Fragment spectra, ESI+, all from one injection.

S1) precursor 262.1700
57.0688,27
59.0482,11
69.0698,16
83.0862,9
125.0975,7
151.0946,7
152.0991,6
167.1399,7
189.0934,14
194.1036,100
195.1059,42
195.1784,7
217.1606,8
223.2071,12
Low-mass fragments fit 83.0862 C6H11+, 69.0698 C5H9+. Retention 13.9 min.

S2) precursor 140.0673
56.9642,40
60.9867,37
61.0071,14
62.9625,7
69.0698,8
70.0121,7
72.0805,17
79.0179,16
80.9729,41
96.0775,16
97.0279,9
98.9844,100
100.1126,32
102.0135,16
Low-mass fragments fit 72.0805 C4H10N+, 69.0698 C5H9+. Retention 14.6 min.

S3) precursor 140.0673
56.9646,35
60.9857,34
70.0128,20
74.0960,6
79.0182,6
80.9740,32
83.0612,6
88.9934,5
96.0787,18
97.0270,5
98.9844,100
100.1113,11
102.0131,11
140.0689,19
Best ion formula, uncertain: C5H11NNaO2+. This spectrum alone may not be enough to confirm it. Much of the strong signal is not assigned to this ion. Retention 10.8 min.

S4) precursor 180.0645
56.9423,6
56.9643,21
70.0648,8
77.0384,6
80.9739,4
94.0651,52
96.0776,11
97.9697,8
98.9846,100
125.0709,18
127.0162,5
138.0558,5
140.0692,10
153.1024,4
C9H10NO3+; most likely C9H9NO3 as [M+H]+. No structure assigned. Much of the strong signal is not assigned to this ion. Retention 11.0 min.

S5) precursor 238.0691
56.0486,7 <C3H6N+>
57.0354,5
59.0493,5 <C3H7O+>
74.0603,7 <C3H8NO+>
98.0652,6
126.0630,4
137.0235,100 <C7H5O3+>
138.0282,10
157.0526,4
161.0577,5
164.0440,5
164.0720,9
192.0662,39 <C10H10NO3+ loss of CH2O2>
238.0716,31 <C11H12NO5+ precursor>
Best ion formula, uncertain: C11H12NO5+. This spectrum alone may not be enough to confirm it. (p = 0.54). Retention 13.8 min.

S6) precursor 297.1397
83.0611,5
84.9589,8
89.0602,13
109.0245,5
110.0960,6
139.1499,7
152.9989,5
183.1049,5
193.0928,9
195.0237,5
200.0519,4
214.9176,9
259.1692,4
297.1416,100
Ion formula C12H22N2NaO5+; adduct and structure open. This ion alone may not settle the call. Retention 10.9 min.

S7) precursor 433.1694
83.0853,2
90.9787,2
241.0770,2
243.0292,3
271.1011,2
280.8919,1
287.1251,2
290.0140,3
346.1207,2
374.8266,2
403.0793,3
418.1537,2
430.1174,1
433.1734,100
Best ion formula, uncertain: C23H26N2NaO5+. Retention 14.5 min.

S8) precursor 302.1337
58.0663,10
110.9768,5
121.0671,6
136.1127,6 <C9H14N+>
137.0824,10
150.1279,46 <C10H16N+>
167.0687,100 <C7H12NaO3+>
168.0708,6
173.0591,5 <C11H9O2+>
182.1193,6
265.1412,6
278.1355,9
285.2302,10
302.1357,14 <C15H21NNaO4+ precursor>
Best ion formula, uncertain: C15H21NNaO4+. (p = 0.58). Retention 15.5 min.

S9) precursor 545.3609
84.0813,9 <C5H10N+>
86.0968,7 <C5H12N+>
168.1023,13 <C9H14NO2+>
185.1273,15
201.1239,17 <C9H17N2O3+>
243.1340,19 <C11H19N2O4+>
267.1348,25
303.2395,9 <C14H31N4O3+>
345.2502,9 <C16H33N4O4+>
385.2448,55 <C18H33N4O5+>
386.2472,11
427.2549,51 <C20H35N4O6+>
428.2589,17
545.3655,100 <C25H49N6O7+ precursor>
[M+H]+ of C25H48N6O7; a weak lead is CC(=O)N(O)CCCCCNC(=O)CCC(=O)NCCCCCNC(=O)CCC(=O)N(O)CCCCCN or something close to it. Likely class: Fatty Acyls. (p = 0.52). Retention 9.7 min.
Ranked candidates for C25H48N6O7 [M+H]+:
- 0.28 CC(=O)N(O)CCCCCNC(=O)CCC(=O)NCCCCCNC(=O)CCC(=O)N(O)CCCCCN
- 0.12 CC(=O)N(O)CCCCCNC(=O)CCC(=O)N(O)CCCCCNC(=O)CCC(=O)NCCCCCN
- 0.60 something else

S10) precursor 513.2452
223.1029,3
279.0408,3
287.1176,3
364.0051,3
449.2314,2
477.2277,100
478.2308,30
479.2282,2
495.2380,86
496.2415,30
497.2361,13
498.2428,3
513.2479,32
Losses from the precursor: H2O to 495.2380, 2 H2O to 477.2277. Retention 10.8 min.

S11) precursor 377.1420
58.0664,7
59.0500,7 <C3H7O+>
86.0586,7
99.0434,15 <C5H7O2+>
172.0882,8
227.1381,89
228.1352,8
243.0879,100 <C12H11N4O2+ (piece *n1c2nc(=O)[nH]c(=O)c-2nc2cc(C)c(C)cc21)>
244.0919,13
246.0999,7
265.0855,54 <C15H11N3O2+•>
266.0883,6
337.0981,8
377.1452,38 <C17H21N4O6+ precursor>
Likely Riboflavin, Cc1cc2nc3c(=O)[nH]c(=O)nc-3n(CC(O)C(O)C(O)CO)c2cc1C (C17H20N4O6, [M+H]+). Likely class: Pteridines and derivatives. (p = 0.77). Retention 10.7 min.
Ranked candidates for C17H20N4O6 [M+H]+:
- 0.77 Riboflavin, Cc1cc2nc3c(=O)[nH]c(=O)nc-3n(CC(O)C(O)C(O)CO)c2cc1C
- 0.06 Cc1cc2nc(-c3nnco3)c(=O)n(CC(O)C(O)C(O)CO)c2cc1C
- 0.05 Cc1cc2nc3[nH]c(=O)n(CC(O)C(O)C(O)CO)c(=O)c3nc2cc1C
- 0.05 Cc1cccc2c1nc1c(=O)n(C)c(=O)nc-1n2CC(O)C(O)C(O)CO
- 0.07 something else

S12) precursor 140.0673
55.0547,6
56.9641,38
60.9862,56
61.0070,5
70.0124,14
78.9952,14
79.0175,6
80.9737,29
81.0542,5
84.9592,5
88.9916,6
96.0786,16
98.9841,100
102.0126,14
Best ion formula, uncertain: C5H11NNaO2+. This spectrum alone may not be enough to confirm it. Much of the strong signal is not assigned to this ion. Retention 10.3 min.

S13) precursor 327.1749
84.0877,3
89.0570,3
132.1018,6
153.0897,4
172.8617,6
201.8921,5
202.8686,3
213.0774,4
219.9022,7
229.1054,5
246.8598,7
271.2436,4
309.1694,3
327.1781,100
Unknown. Retention 14.7 min.

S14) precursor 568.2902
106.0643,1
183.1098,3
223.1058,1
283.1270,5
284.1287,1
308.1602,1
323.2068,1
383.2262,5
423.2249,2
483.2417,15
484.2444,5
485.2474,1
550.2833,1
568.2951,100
No annotation. Retention 11.5 min.

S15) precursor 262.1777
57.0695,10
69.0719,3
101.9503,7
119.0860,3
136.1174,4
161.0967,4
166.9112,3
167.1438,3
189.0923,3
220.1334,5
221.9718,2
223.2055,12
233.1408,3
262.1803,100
Ion formula C16H24NO2+; adduct and structure open. Retention 12.7 min.

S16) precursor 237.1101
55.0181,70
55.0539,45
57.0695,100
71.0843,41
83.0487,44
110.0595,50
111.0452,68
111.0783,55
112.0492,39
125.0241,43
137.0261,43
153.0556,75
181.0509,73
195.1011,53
Ion formula C13H17O4+; adduct and structure open. Retention 14.3 min.

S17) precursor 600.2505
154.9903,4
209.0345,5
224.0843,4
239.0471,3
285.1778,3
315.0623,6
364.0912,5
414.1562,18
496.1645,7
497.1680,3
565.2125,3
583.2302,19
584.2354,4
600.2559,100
Losses from the precursor: NH3 to 583.2302. Retention 9.8 min.

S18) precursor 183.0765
56.9418,15
69.0695,2
80.9746,4
84.9595,19
97.9688,11
98.9844,100 <H4O4P+ loss of C6H12>
101.9475,3
103.9539,3
127.0146,3
Tentatively Triethyl phosphate, CCOP(=O)(OCC)OCC (C6H15O4P, [M+H]+). This spectrum alone may not be enough to confirm it. (p = 0.51). Retention 12.8 min.
Ranked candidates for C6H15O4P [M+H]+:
- 0.51 Triethyl phosphate, CCOP(=O)(OCC)OCC
- 0.49 something else

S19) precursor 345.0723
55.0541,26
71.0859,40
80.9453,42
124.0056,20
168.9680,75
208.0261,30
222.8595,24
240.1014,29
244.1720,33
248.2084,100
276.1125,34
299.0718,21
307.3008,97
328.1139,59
Low-mass fragments fit 71.0859 C5H11+, 55.0541 C4H7+. Retention 11.5 min.

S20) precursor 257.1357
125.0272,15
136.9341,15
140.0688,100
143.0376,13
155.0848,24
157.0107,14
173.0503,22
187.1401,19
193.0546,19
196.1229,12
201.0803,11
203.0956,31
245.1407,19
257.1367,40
Low-mass fragments fit 155.0848 C12H11+. Retention 14.5 min.

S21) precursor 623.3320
317.8713,2
323.2018,1 <C22H27O2+>
326.2097,1 <C19H29NNaO2+>
347.0604,1
389.2115,1
395.1050,1
423.2234,1
448.7712,1
523.3203,1 <C23H44N6NaO6+>
579.3419,2
581.2457,1
582.2001,1
604.2899,1
623.3370,100 <C27H48N6NaO9+ precursor>
Best ion formula, uncertain: C27H48N6NaO9+. Likely class: Macrolactams. (p = 0.55). Retention 11.9 min.

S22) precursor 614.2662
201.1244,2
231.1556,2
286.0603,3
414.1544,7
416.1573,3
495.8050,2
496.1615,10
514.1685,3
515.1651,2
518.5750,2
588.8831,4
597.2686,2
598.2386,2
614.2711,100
Not annotated. Retention 10.3 min.

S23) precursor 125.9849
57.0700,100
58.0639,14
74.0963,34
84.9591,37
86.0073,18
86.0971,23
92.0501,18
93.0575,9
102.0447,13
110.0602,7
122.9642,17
No annotation. Retention 11.2 min.

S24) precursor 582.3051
140.0680,3 <C5H11NNaO2+>
183.1124,2 <C9H15N2O2+>
223.1055,1 <C9H16N2NaO3+>
283.1261,3
323.1821,1
383.2228,3
422.1926,1
423.2171,1
465.2304,5 <C20H34N4NaO7+>
466.2338,2
483.2415,14 <C20H36N4NaO8+ loss of C5H9NO>
484.2440,2
522.2896,3 <C23H41N5NaO7+ loss of C2H4O2>
582.3105,100 <C25H45N5NaO9+ precursor>
Best ion formula, uncertain: C25H45N5NaO9+. (p = 0.51). Retention 11.9 min.

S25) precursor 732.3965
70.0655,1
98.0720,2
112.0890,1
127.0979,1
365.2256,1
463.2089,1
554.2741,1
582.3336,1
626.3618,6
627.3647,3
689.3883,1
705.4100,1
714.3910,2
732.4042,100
Losses from the precursor: H2O to 714.3910. Low-mass fragments fit 127.0979 C5H11N4+, 70.0655 C4H8N+. Retention 13.7 min.

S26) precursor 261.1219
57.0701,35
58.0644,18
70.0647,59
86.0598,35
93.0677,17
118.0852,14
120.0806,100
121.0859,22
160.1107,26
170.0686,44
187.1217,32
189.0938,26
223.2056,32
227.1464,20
Formula candidates: C14H17N2O3+ (score 0.83, explains 48%). The first would be C14H16N2O3 as [M+H]+. If C14H17N2O3+: fragments: 120.0806 C8H10N+, 86.0598 C4H8NO+, 70.0647 C4H8N+, 58.0644 C3H8N+, 57.0701 C4H9+. Retention 11.1 min.

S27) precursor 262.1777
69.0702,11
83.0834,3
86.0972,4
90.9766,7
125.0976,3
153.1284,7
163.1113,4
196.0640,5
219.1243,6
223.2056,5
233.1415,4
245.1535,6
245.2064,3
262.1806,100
Ion formula C16H24NO2+; adduct and structure open. Retention 14.8 min.

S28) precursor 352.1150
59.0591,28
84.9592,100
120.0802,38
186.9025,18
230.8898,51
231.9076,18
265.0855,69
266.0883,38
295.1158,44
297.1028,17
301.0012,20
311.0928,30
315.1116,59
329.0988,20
Best ion formula, uncertain: C20H18NO5+. A better scan would help confirm this. Much of the strong signal is not assigned to this ion. Retention 10.8 min.

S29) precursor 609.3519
124.0250,3
140.0690,4 <C5H11NNaO2+>
155.0805,3 <C5H9N5O+•>
222.1275,3 <C16H16N+>
251.0980,3 <C7H15N4O6+>
269.9529,3
324.2078,4 <C20H26N3O+>
357.1245,3 <C11H20N5NaO7+•>
365.2133,3
369.2412,3
381.1476,6 <C13H22N6NaO6+>
409.2050,2
423.2225,4
609.3523,100 <C27H50N6NaO8+ precursor>
[M+Na]+ of C27H50N6O8; a weak lead is CC(=O)NCCCCCNC(=O)CCC(=O)NCCCCCN(O)C(=O)CCC(=O)NCCCCCN(O)C(C)=O or something close to it. This ion alone may not settle the call. (p = 0.70). Retention 11.2 min.

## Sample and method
Source: Streptomyces sp.
This injection: extract: XAD resin adsorption; strain: CBMAI 2043; material: culture broth
Dataset: Endophytic Streptomyces sp. CBMAI 2043
